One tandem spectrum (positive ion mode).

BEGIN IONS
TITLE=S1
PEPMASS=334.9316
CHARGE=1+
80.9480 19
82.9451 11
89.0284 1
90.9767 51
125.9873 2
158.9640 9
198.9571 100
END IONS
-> Probably not a sample metabolite as such: salt cluster ion, C4H5O9Na6+. Confidence 0.94. RT 0.6 min.

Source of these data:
Mass spectrometer: Q Exactive
Study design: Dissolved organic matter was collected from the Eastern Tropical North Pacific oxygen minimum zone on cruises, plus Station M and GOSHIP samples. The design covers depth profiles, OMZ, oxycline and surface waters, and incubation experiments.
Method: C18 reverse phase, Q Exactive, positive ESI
Run type: blank
Study: Lab ETNP 2017 and 2018
Repository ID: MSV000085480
